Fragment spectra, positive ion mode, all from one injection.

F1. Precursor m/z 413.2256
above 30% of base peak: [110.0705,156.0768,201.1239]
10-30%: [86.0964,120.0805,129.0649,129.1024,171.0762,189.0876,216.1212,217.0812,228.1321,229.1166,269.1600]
By mass alone: 171.0762 C7H11N2O3+, 156.0768 C6H10N3O2+, 120.0805 C8H10N+, 110.0705 C5H8N3+, 86.0964 C5H12N+. No formula scored well. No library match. Retention 202 s.

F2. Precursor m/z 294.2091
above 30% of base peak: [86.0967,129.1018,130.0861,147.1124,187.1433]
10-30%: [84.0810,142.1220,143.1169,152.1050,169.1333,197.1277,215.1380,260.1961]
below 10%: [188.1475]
By mass alone: 86.0967 C5H12N+, 84.0810 C5H10N+. No formula scored well. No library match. Retention 203 s.

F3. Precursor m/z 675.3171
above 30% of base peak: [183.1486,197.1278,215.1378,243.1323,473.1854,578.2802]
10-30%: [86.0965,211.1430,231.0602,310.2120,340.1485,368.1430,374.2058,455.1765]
Ion C28H47N6O13+, likely [M+H]+ of C28H46N6O13; structure open. A better scan would help confirm this. Estimated probability 0.81. Retention 204 s.
Annotated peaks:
  473.1854: C14H29N6O12+
  310.2120: C16H28N3O3+
  243.1323: C9H17N5O3+•
  211.1430: C9H17N5O+•
  197.1278: C10H17N2O2+
  183.1486: C10H19N2O+
  86.0965: C5H12N+

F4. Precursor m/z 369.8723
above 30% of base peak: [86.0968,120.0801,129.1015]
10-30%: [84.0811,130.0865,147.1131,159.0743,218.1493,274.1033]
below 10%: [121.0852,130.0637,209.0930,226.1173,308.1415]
By mass alone: 147.1131 C6H15N2O2+, 130.0865 C6H12NO2+, 120.0801 C8H10N+, 86.0968 C5H12N+, 84.0811 C5H10N+. No formula scored well. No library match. Retention 205 s.

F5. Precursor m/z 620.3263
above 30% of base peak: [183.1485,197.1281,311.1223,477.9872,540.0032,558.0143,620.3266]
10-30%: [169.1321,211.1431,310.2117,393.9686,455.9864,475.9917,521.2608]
Ion C30H46N5O9+, likely [M+H]+ of C30H45N5O9; structure open. A better scan would help confirm this. Estimated probability 0.76. Retention 206 s.
Annotated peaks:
  620.3266: C30H46N5O9+ precursor
  521.2608: C25H37N4O8+ loss of C5H9NO
  310.2117: C16H28N3O3+
  211.1431: C9H17N5O+•
  197.1281: C10H17N2O2+
Possible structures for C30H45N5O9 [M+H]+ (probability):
  CC(C)CC(NC(=O)C1CCCN1C(=O)C(N)C(C)C)C(=O)NC(Cc1ccc(O)cc1)C(=O)NC(CCC(=O)O)C(=O)O (in silico), p=7%
  CCC(C)C(NC(=O)C1CCCN1C(=O)C(N)C(C)C)C(=O)NC(Cc1ccc(O)cc1)C(=O)NC(CCC(=O)O)C(=O)O (in silico), p=4%
  other, p=89%

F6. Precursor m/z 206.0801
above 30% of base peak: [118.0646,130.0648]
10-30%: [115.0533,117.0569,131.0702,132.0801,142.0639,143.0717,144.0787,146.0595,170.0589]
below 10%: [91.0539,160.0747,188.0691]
[M+H]+ of C11H11NO3, probably Indolelactic acid, O=C(O)C(O)Cc1c[nH]c2ccccc12. Likely class: Indoles and derivatives. Estimated probability 0.90. Retention 206 s.
Annotated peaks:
  146.0595: C9H8NO+ loss of C2H4O2
  132.0801: C9H10N+ (*Cc1c[nH]c2ccccc12)
  130.0648: C9H8N+ indolylmethyl (quinolinium)
  118.0646: C8H8N+ (*c1c[nH]c2ccccc12)
  117.0569: C8H7N+•
  91.0539: C7H7+ loss of C4H5NO3
Possible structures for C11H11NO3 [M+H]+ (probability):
  Indolelactic acid, O=C(O)C(O)Cc1c[nH]c2ccccc12, p=90%
  other, p=10%

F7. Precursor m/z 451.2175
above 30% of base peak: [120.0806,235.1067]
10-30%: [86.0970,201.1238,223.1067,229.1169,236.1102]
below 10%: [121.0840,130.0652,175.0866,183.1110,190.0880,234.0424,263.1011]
Ion formula probably C19H32N4NaO7+. Another ion of the same compound would help confirm this. Estimated probability 0.67. Retention 207 s.
Annotated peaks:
  263.1011: C11H16N2NaO4+ loss of C8H16N2O3
  235.1067: C10H16N2NaO3+
  229.1169: C8H18N2NaO4+
  201.1238: C9H17N2O3+
  183.1110: C7H16N2NaO2+
  175.0866: C10H11N2O+
  120.0806: C8H10N+
  86.0970: C5H12N+

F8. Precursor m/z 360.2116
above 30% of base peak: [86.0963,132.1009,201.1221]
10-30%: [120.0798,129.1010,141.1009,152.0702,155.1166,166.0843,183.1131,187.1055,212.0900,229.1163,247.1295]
Composition C16H30N3O6+; not identified further. A better scan would help confirm this. Retention 209 s.

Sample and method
Source given for the study: food metagenome
Acquired on: maXis
Sample metadata: extract: ethanol; material: turkey; method: C18 reversed-phase UHPLC, maXis Impact, positive mode
Title: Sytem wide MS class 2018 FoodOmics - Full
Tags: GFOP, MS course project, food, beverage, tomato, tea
